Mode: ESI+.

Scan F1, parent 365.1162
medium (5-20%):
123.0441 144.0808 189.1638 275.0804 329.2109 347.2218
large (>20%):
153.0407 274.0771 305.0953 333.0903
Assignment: Losses from the precursor: CH4O to 333.0903, C2H4O2 to 305.0953. Fragments with one fitting formula: 144.0808 C10H10N+, 123.0441 C7H7O2+. Retention 3.7 min.

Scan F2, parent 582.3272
medium (5-20%):
257.0424 534.0820
large (>20%):
235.0602 [C12H11O5+] 248.2374 [C17H30N+] 266.2480 [C17H32NO+] 294.2428 [C18H32NO2+] 312.2533 [C18H34NO3+] 330.2635 [C18H36NO4+] 348.2738 [C18H38NO5+] 546.0826
Assignment: Best ion formula, uncertain: C30H48NO10+. Retention 3.8 min.

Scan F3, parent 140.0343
small (<5%):
84.0446 [C4H6NO+] 93.0700 123.0439
medium (5-20%):
71.0129 [C3H3O2+] 95.0492 95.0856 97.0649 116.9659
large (>20%):
112.0394 [C5H6NO2+] 140.0343 [precursor]
Assignment: Ion C6H6NO3+, likely [M+H]+ of C6H5NO3; structure open. Retention 3.8 min.

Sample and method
Organism or sample type: Alternaria
Instrument: Q Exactive
Study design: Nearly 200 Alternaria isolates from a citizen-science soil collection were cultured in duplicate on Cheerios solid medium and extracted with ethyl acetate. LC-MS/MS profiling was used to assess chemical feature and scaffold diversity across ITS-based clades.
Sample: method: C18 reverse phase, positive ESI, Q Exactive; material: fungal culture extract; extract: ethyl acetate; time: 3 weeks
Study: Chemical and Genetic Fungal Diversity
